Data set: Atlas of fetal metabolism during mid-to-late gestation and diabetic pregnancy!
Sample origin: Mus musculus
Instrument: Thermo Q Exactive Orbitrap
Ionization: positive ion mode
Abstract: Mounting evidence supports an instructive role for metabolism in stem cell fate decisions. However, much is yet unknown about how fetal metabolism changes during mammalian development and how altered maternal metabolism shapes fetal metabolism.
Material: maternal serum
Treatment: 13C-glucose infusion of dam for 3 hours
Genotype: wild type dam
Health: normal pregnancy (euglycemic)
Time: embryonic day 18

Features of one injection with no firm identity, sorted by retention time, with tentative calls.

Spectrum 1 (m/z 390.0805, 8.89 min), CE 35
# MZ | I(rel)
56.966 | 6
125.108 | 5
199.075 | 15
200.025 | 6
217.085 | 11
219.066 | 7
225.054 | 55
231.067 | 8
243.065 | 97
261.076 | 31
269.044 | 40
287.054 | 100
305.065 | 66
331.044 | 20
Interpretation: Tentative composition C12H17N5O8P+. Another ion of the same compound would help confirm this.
Assigned peaks: m/z 125.108 C7H13N2+ | m/z 243.065 C8H12N4O3P+ | m/z 287.054 C9H12N4O5P+ | m/z 305.065 C9H14N4O6P+ | m/z 331.044 C10H12N4O7P+

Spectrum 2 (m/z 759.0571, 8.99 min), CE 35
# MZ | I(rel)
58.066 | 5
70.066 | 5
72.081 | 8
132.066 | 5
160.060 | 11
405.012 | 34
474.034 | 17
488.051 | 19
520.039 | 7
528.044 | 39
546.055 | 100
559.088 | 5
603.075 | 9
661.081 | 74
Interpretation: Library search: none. Formula: undetermined. Mass differences fit H3PO4 to 661.081. Small ions: 132.066 C5H10NO3+, 72.081 C4H10N+, 70.066 C4H8N+.

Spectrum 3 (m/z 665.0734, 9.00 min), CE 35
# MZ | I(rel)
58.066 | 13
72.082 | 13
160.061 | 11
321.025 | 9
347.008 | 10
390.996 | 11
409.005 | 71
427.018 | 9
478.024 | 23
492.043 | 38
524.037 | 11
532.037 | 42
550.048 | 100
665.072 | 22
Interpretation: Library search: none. Formula: undetermined. Small ions: 72.082 C4H10N+, 58.066 C3H8N+.

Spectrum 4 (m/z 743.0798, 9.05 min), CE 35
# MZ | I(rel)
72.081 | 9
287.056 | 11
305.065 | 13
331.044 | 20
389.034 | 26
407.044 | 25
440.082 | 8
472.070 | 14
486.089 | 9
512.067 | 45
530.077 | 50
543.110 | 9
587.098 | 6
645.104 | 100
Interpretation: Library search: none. Formula: undetermined. Mass differences fit H3PO4 to 645.104. Small ions: 72.081 C4H10N+.

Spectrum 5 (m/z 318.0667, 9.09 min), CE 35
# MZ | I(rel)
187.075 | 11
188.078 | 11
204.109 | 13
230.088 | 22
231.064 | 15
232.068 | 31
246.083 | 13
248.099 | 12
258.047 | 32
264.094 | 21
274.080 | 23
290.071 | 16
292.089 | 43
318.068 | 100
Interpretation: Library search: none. Formula: undetermined. Mass differences fit CO2 to 274.080, C2H4O2 to 258.047, C3H2O3 to 232.068.

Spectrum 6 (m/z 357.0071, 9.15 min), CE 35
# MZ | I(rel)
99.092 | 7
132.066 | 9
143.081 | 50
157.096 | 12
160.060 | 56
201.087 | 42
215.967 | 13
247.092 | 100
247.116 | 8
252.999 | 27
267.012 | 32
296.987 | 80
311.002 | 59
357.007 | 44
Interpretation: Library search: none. Formula: undetermined. Mass differences fit CH2O2 to 311.002, C2H4O2 to 296.987. Small ions: 99.092 C5H11N2+.

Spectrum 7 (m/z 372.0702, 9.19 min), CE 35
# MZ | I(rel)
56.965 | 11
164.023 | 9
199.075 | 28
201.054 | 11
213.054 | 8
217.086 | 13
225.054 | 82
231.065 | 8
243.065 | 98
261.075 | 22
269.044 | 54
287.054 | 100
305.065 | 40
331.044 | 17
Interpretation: Likely calcium adduct ion: CaC12H18N3O8+.

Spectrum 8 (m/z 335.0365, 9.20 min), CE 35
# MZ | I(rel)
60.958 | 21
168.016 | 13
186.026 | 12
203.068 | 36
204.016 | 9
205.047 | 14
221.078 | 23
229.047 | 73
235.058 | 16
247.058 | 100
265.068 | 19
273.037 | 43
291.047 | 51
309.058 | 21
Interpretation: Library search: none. Formula: undetermined. Mass differences fit CO2 to 291.047.

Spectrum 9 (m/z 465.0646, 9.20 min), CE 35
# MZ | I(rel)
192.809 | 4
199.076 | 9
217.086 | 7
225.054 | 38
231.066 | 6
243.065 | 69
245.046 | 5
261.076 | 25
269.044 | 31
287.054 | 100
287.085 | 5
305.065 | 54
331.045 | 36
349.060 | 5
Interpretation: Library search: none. Candidate ion formulas, none certain: C20H17O13+ (88% of fragment height). Under C20H17O13+: main product ions: 331.045 C16H11O8+, 305.065 C15H13O7+, 287.054 C15H11O6+, 269.044 C15H9O5+, 261.076 C14H13O5+, 245.046 C13H9O5+, 243.065 C14H11O4+, 231.066 C13H11O4+, 225.054 C14H9O3+, 217.086 C13H13O3+, 199.076 C13H11O2+.

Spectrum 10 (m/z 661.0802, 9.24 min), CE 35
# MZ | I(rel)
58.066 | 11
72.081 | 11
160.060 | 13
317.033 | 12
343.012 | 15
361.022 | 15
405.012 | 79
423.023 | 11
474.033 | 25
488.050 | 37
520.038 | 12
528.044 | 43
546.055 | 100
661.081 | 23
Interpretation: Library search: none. Formula: undetermined. Small ions: 72.081 C4H10N+, 58.066 C3H8N+.

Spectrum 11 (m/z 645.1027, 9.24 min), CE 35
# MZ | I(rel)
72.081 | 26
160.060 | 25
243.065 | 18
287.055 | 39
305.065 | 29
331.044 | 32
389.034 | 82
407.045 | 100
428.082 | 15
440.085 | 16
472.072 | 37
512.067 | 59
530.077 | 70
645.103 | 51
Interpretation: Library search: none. Formula: undetermined. Small ions: 72.081 C4H10N+.

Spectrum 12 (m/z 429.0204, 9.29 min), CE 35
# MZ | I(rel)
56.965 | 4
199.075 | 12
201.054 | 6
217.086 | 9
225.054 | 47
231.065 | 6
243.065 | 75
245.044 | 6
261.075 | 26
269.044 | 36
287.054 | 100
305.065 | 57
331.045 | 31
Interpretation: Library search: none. Candidate ion formulas, none certain: C16H14O12P+ (95% of fragment height); C10H15N4O11P2+ (97% of fragment height); C18H14KO10+ (95% of fragment height). Mass differences fit H3PO4 to 331.045.

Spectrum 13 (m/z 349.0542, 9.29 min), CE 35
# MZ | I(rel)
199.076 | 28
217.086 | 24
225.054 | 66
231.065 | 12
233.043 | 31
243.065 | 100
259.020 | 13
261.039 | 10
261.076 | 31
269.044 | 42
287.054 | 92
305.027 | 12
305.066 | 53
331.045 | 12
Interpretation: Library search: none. Candidate ion formulas, none certain: C16H13O9+ (88% of fragment height); C10H14N4O8P+ (100% of fragment height). Under C16H13O9+: main product ions: 331.045 C16H11O8+, 305.066 C15H13O7+, 305.027 C14H9O8+, 287.054 C15H11O6+, 269.044 C15H9O5+, 261.076 C14H13O5+, 261.039 C13H9O6+, 243.065 C14H11O4+, 233.043 C12H9O5+, 231.065 C13H11O4+, 225.054 C14H9O3+, 217.086 C13H13O3+, 199.076 C13H11O2+. Mass differences fit H2O to 331.045, CO2 to 305.066.

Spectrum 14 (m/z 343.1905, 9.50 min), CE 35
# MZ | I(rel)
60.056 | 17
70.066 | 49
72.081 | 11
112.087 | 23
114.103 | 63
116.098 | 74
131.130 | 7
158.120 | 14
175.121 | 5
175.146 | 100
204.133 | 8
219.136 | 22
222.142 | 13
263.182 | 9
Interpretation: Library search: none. Formula: undetermined. Small ions: 131.130 C5H15N4+, 72.081 C4H10N+, 70.066 C4H8N+. Commonly read as 70.066 (proline immonium), though other structures fit.

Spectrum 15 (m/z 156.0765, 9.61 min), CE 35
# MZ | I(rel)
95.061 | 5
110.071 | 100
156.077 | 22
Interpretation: [M+H]+ of C6H9N3O2, probably histidine, NC(Cc1c[nH]cn1)C(=O)O. Likely class: Carboxylic acids and derivatives.
Structure candidates for C6H9N3O2 [M+H]+, most likely first: histidine, NC(Cc1c[nH]cn1)C(=O)O, p=90% | something else, p=10%
Assigned peaks: m/z 95.061 C5H7N2+ | m/z 110.071 C5H8N3+ histidine immonium | m/z 156.077 precursor

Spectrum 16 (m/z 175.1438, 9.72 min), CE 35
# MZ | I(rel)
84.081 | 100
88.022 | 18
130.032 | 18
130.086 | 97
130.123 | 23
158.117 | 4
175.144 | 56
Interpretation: Likely formula C8H18N2O2 ([M+H]+, ion C8H19N2O2+). Likely class: Carboxylic acids and derivatives.
Structure candidates for C8H18N2O2 [M+H]+, most likely first: N6,N6-Dimethyllysine, CN(C)CCCCC(N)C(=O)O, p=38% | 2-amino-6-(ethylamino)hexanoic acid, CCNCCCCC(N)C(=O)O, p=5% | something else, p=57%
Assigned peaks: m/z 84.081 C5H10N+ | m/z 130.086 C6H12NO2+ | m/z 130.123 C7H16NO+ | m/z 158.117 C8H16NO2+ | m/z 175.144 precursor

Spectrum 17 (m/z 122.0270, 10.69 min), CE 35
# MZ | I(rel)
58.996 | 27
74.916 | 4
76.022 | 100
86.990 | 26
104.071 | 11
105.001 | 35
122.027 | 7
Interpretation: Tentatively Cysteine, NC(CS)C(=O)O (C3H7NO2S, [M+H]+). Likely class: Carboxylic acids and derivatives.
Structure candidates for C3H7NO2S [M+H]+, most likely first: Cysteine, NC(CS)C(=O)O, p=57% | something else, p=43%
Assigned peaks: m/z 58.996 C2H3S+ | m/z 76.022 C2H6NS+ | m/z 86.990 C3H3OS+ | m/z 105.001 C3H5O2S+ | m/z 122.027 precursor

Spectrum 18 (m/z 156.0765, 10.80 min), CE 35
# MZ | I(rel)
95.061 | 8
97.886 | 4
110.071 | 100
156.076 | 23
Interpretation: Likely formula C6H9N3O2 ([M+H]+, ion C6H10N3O2+).
Structure candidates for C6H9N3O2 [M+H]+, most likely first: histidine, NC(Cc1c[nH]cn1)C(=O)O, p=38% | 3-(1-Pyrazolyl)-alanine, NC(Cn1cccn1)C(=O)O, p=5% | Cc1ncc(N)n1CC(=O)O (in silico), p=5% | something else, p=52%
Assigned peaks: m/z 95.061 C5H7N2+ | m/z 110.071 C5H8N3+ | m/z 156.076 precursor

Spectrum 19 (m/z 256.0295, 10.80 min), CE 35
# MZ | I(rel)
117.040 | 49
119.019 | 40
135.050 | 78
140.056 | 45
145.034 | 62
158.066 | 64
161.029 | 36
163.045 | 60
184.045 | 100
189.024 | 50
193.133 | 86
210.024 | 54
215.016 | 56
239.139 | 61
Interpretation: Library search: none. Formula: undetermined. Mass differences fit CH2O2 to 210.024.

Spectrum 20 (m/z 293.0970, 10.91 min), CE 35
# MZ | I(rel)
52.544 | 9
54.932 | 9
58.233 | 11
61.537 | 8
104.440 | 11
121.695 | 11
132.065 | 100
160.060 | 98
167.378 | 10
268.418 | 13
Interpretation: Tentatively EDTA, O=C(O)CN(CCN(CC(=O)O)CC(=O)O)CC(=O)O (C10H16N2O8, [M+H]+). Likely class: Carboxylic acids and derivatives.
Structure candidates for C10H16N2O8 [M+H]+, most likely first: EDTA, O=C(O)CN(CCN(CC(=O)O)CC(=O)O)CC(=O)O, p=68% | EDDS, O=C(O)CC(NCCNC(CC(=O)O)C(=O)O)C(=O)O, p=9% | something else, p=23%
Assigned peaks: m/z 132.065 C5H10NO3+ | m/z 160.060 C6H10NO4+

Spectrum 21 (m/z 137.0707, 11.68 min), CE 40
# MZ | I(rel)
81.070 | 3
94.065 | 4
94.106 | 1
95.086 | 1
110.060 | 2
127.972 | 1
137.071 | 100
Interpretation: Tentatively 1-Methylnicotinamide, C[n+]1cccc(C(N)=O)c1 (C7H9N2O, [M]+). Likely class: Pyridines and derivatives.
Structure candidates for C7H9N2O [M]+, most likely first: 1-Methylnicotinamide, C[n+]1cccc(C(N)=O)c1, p=58% | something else, p=42%
Assigned peaks: m/z 81.070 C6H9+ | m/z 94.065 C6H8N+ | m/z 110.060 C6H8NO+ | m/z 137.071 precursor

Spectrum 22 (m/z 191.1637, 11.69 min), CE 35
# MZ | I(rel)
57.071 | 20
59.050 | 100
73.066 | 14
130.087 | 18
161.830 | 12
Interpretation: Likely formula C10H22O3 ([M+H]+, ion C10H23O3+).
Structure candidates for C10H22O3 [M+H]+, most likely first: 3-(3-butoxypropoxy)propan-1-ol, CCCCOCCCOCCCO (in silico), p=12% | CC(C)OCCCCOCCCO (in silico), p=4% | 3-[3-(2-methylpropoxy)propoxy]propan-1-ol, CC(C)COCCCOCCCO, p=3% | something else, p=81%
Assigned peaks: m/z 57.071 C4H9+ | m/z 59.050 C3H7O+ | m/z 73.066 C4H9O+

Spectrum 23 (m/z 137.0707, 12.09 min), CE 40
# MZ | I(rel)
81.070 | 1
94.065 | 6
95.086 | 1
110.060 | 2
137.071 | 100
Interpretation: Tentatively 1-Methylnicotinamide, C[n+]1cccc(C(N)=O)c1 (C7H9N2O, [M]+). Likely class: Pyridines and derivatives.
Structure candidates for C7H9N2O [M]+, most likely first: 1-Methylnicotinamide, C[n+]1cccc(C(N)=O)c1, p=59% | something else, p=41%
Assigned peaks: m/z 81.070 C6H9+ | m/z 94.065 C6H8N+ | m/z 110.060 C6H8NO+ | m/z 137.071 precursor

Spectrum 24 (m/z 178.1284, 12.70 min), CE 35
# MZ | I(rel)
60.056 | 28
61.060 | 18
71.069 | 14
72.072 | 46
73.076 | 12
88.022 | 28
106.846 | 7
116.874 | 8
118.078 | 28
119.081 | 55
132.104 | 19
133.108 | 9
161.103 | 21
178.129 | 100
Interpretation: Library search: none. Formula: undetermined. Mass differences fit NH3 to 161.103. Small ions: 119.081 C4H11N2O2+.

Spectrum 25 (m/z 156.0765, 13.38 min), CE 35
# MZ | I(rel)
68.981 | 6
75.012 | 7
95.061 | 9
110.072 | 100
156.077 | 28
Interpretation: Likely formula C6H9N3O2 ([M+H]+, ion C6H10N3O2+).
Structure candidates for C6H9N3O2 [M+H]+, most likely first: histidine, NC(Cc1c[nH]cn1)C(=O)O, p=38% | Cc1ncc(N)n1CC(=O)O (in silico), p=4% | 3-(1-Pyrazolyl)-alanine, NC(Cn1cccn1)C(=O)O, p=4% | something else, p=54%
Assigned peaks: m/z 95.061 C5H7N2+ | m/z 110.072 C5H8N3+ | m/z 156.077 precursor

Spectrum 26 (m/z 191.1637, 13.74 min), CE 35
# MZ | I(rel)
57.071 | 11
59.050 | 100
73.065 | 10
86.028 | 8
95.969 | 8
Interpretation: Likely formula C10H22O3 ([M+H]+, ion C10H23O3+).
Structure candidates for C10H22O3 [M+H]+, most likely first: 3-(3-butoxypropoxy)propan-1-ol, CCCCOCCCOCCCO (in silico), p=11% | 3-[3-(2-methylpropoxy)propoxy]propan-1-ol, CC(C)COCCCOCCCO, p=5% | CC(C)OCCCCOCCCO (in silico), p=3% | something else, p=81%
Assigned peaks: m/z 57.071 C4H9+ | m/z 59.050 C3H7O+ | m/z 73.065 C4H9O+

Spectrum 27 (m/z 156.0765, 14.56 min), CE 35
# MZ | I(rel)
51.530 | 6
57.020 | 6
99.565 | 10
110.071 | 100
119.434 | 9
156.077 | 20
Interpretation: [M+H]+ of C6H9N3O2, probably histidine, NC(Cc1c[nH]cn1)C(=O)O. Likely class: Carboxylic acids and derivatives. A better scan would help confirm this.
Structure candidates for C6H9N3O2 [M+H]+, most likely first: histidine, NC(Cc1c[nH]cn1)C(=O)O, p=86% | something else, p=14%
Assigned peaks: m/z 110.071 C5H8N3+ histidine immonium | m/z 156.077 precursor

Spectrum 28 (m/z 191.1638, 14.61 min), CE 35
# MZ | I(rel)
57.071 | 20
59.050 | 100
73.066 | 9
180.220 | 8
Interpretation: Likely formula C10H22O3 ([M+H]+, ion C10H23O3+).
Structure candidates for C10H22O3 [M+H]+, most likely first: 3-(3-butoxypropoxy)propan-1-ol, CCCCOCCCOCCCO (in silico), p=11% | 1-(1-butoxypropan-2-yloxy)propan-2-ol, CCCCOCC(C)OCC(C)O, p=4% | CC(C)OCCCCOCCCO (in silico), p=4% | something else, p=81%
Assigned peaks: m/z 57.071 C4H9+ | m/z 59.050 C3H7O+ | m/z 73.066 C4H9O+

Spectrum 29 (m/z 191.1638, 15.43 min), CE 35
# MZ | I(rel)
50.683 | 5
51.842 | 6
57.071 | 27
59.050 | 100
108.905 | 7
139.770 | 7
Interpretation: Likely formula C10H22O3 ([M+H]+, ion C10H23O3+). Likely class: Organooxygen compounds.
Structure candidates for C10H22O3 [M+H]+, most likely first: 1-(1-butoxypropan-2-yloxy)propan-2-ol, CCCCOCC(C)OCC(C)O, p=19% | 2-(2-butoxypropoxy)propan-1-ol, CCCCOC(C)COC(C)CO, p=3% | something else, p=78%
Assigned peaks: m/z 57.071 C4H9+ | m/z 59.050 C3H7O+
